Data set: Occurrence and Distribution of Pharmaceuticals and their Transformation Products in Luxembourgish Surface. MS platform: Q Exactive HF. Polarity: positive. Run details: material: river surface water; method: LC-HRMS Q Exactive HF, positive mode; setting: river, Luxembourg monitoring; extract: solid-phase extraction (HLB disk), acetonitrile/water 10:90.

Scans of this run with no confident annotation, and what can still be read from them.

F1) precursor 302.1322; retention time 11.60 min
302.1327  100% C16H20N3OS+ (precursor)
257.0746  92% C14H13N2OS+
209.1077  23% C14H13N2+
86.0966  5% C5H12N+
-> [M+H]+ of C16H19N3OS; a weak lead is CN(C)CCCN1c2ccccc2S(=O)c2cccnc21 or something close to it. Likely class: Thioethers.
Chance of each structure for C16H19N3OS [M+H]+: CN(C)CCCN1c2ccccc2S(=O)c2cccnc21 (0.41); CN(C)CCCN1c2ccccc2S(=O)c2cnccc21 (in silico) (0.04); none of these (0.55)

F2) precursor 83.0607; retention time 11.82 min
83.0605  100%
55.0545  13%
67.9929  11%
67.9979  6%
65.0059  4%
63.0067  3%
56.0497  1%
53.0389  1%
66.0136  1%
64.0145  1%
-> C4H7N2+; most likely C4H6N2 as [M+H]+. No structure assigned.

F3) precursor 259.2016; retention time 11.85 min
156.1385  100% C9H18NO+
164.1072  15% C10H14NO+
84.0809  12% C5H10N+
188.0709  7%
122.0601  6% C7H8NO+
122.0965  5% C8H12N+
152.9518  4%
154.9675  3%
-> C13H27N2O3+; most likely C13H26N2O3 as [M+H]+. No structure assigned. Likely class: Carboxylic acids and derivatives.

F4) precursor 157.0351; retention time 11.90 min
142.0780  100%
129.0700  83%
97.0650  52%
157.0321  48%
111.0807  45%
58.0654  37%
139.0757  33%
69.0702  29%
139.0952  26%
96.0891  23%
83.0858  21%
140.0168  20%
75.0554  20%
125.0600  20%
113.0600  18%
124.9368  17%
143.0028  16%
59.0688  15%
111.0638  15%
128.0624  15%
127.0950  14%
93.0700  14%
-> Unknown.

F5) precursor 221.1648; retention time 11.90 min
135.1170  100% C10H15+
221.1646  77% C13H21N2O+ (precursor)
161.0103  76%
159.0134  46%
87.0555  44% C3H7N2O+
146.9946  20%
127.0867  20% C6H11N2O+
193.0858  19%
144.9977  18%
175.1122  14% C12H15O+
203.1065  13%
86.0965  12% C5H12N+
161.0962  12% C11H13O+
99.0555  9% C4H7N2O+
107.0857  9% C8H11+
175.0260  8%
203.1179  8%
153.1025  8% C8H13N2O+
179.1067  8%
93.0700  8% C7H9+
130.9819  8%
193.1333  8% C11H17N2O+
-> C13H21N2O+; most likely C13H20N2O as [M+H]+. No structure assigned.

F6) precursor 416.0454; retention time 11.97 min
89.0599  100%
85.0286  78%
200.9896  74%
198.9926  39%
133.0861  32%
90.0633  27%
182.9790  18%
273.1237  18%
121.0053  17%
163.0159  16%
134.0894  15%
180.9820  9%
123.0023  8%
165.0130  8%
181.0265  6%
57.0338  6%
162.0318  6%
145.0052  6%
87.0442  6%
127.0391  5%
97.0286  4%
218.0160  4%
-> [M+NH4]+ of C12H19Cl3O8; a weak lead is Sucralose, OCC1OC(OC2(CCl)OC(CCl)C(O)C2O)C(O)C(O)C1Cl or something close to it. The selected precursor is its M+2 isotope peak.

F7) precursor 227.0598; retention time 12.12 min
61.0109  100% C2H5S+
227.0607  9% C8H11N4O2S+ (precursor)
-> C8H11N4O2S+; most likely C8H10N4O2S as [M+H]+. No structure assigned. Likely class: Imidazopyrimidines.
Chance of each structure for C8H10N4O2S [M+H]+: CSCn1cnc2c1c(=O)[nH]c(=O)n2C (in silico) (0.07); CSCn1cnc2[nH]c(=O)n(C)c(=O)c21 (in silico) (0.06); none of these (0.87)

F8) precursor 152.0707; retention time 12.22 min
120.0447  100% C7H6NO+
152.0710  32% C8H10NO2+ (precursor)
135.1171  13%
110.0603  7% C6H8NO+
134.0603  4% C8H8NO+
124.0760  4%
104.9638  3%
-> [M+H]+ of C8H9NO2; a weak lead is Methyl anthranilate, COC(=O)c1ccccc1N or something close to it.
Chance of each structure for C8H9NO2 [M+H]+: Methyl anthranilate, COC(=O)c1ccccc1N (0.36); none of these (0.64)
